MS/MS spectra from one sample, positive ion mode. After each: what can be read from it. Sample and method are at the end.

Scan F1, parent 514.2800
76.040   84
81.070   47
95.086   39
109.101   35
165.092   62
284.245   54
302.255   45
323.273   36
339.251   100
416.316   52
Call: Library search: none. No formula scored well. Fragments with one fitting formula: 109.101 C8H13+, 95.086 C7H11+, 81.070 C6H9+, 76.040 C2H6NO2+. Retention 274 s.

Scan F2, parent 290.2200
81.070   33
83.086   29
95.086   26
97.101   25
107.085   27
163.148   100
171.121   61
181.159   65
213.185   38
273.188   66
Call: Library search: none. No formula scored well. Fragments with one fitting formula: 163.148 C12H19+, 107.085 C8H11+, 97.101 C7H13+, 95.086 C7H11+, 83.086 C6H11+, 81.070 C6H9+. Retention 278 s.

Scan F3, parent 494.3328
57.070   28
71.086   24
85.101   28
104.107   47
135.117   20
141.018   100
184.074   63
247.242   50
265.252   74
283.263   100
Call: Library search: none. No formula scored well. Fragments with one fitting formula: 135.117 C10H15+, 104.107 C5H14NO+, 85.101 C6H13+, 71.086 C5H11+, 57.070 C4H9+. Commonly read as 104.107 (choline), though other structures fit. Retention 296 s.

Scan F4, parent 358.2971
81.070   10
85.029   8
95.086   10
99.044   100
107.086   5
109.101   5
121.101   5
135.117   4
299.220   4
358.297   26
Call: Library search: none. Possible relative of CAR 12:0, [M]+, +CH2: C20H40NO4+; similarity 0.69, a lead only. Candidate ion formulas, none certain: C20H40NO4+ 0.40. Fragments with one fitting formula: 121.101 C9H13+, 109.101 C8H13+, 107.086 C8H11+, 99.044 C5H7O2+, 95.086 C7H11+, 85.029 C4H5O2+, 81.070 C6H9+. Retention 302 s.

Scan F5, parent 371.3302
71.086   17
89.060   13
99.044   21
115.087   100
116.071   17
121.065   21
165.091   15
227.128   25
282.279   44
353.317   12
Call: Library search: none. No formula scored well. Fragments with one fitting formula: 121.065 C8H9O+, 116.071 C5H10NO2+, 115.087 C5H11N2O+, 99.044 C5H7O2+, 89.060 C4H9O2+, 71.086 C5H11+. Retention 325 s.

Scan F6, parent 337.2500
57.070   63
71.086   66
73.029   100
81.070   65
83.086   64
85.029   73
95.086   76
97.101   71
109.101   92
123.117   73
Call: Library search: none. Candidate ion formulas, none certain: C19H33N2O3+ 0.18; C17H38O4P+ 0.12. Fragments with one fitting formula: 123.117 C9H15+, 109.101 C8H13+, 97.101 C7H13+, 95.086 C7H11+, 85.029 C4H5O2+, 83.086 C6H11+, 81.070 C6H9+, 73.029 C3H5O2+, 71.086 C5H11+, 57.070 C4H9+. Retention 337 s.

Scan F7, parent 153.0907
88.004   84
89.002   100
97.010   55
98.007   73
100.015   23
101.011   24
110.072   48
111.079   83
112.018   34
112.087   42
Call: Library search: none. No formula scored well. Neutral losses: C2H2O to 111.079. Fragments with one fitting formula: 110.072 C5H8N3+. Commonly read as 110.072 (histidine immonium), though other structures fit. Retention 357 s.

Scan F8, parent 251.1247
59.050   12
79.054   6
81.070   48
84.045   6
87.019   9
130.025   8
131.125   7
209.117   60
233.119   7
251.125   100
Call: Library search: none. No formula scored well. Fragments with one fitting formula: 84.045 C4H6NO+, 81.070 C6H9+, 79.054 C6H7+, 59.050 C3H7O+. Retention 406 s.

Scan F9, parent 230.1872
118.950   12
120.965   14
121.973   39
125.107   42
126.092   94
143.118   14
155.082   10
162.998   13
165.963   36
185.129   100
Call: Tentative composition C11H24N3O2+. Retention 453 s.
Peaks:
- 185.129 = C9H17N2O2+ (loss of C2H7N)
- 143.118 = C7H15N2O+ (loss of C4H9NO)
- 126.092 = C7H12NO+ (loss of C4H12N2O)
- 125.107 = C7H13N2+ (loss of C4H11NO2)
Chance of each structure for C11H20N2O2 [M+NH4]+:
- N-[3-(2-oxopyrrolidin-1-yl)propyl]butanamide, CCCC(=O)NCCCN1CCCC1=O, p=0.20
- other, p=0.80

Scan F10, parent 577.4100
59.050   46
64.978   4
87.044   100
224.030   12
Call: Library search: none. No formula scored well. Fragments with one fitting formula: 87.044 C4H7O2+, 59.050 C3H7O+. Retention 454 s.

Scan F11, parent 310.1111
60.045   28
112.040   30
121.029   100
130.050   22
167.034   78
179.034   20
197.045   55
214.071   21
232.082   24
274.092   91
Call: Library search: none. No formula scored well. Fragments with one fitting formula: 130.050 C5H8NO3+, 112.040 C5H6NO2+, 60.045 C2H6NO+. Retention 520 s.

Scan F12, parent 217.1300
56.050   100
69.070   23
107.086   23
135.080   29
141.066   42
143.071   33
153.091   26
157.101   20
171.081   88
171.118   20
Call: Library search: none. No formula scored well. Fragments with one fitting formula: 143.071 C7H11O3+, 141.066 C6H9N2O2+, 107.086 C8H11+, 69.070 C5H9+, 56.050 C3H6N+. Retention 534 s.

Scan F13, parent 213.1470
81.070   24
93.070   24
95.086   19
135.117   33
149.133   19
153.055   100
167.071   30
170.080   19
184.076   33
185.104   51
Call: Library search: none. No formula scored well. Fragments with one fitting formula: 135.117 C10H15+, 95.086 C7H11+, 93.070 C7H9+, 81.070 C6H9+. Retention 540 s.

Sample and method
Source: Homo sapiens
Instrument: Q Exactive
Sample metadata: method: C18 positive ESI, Q Exactive; extract: methanol; clinical group: healthy; material: urine
Title: Amerindians UrbanizationGradient
MassIVE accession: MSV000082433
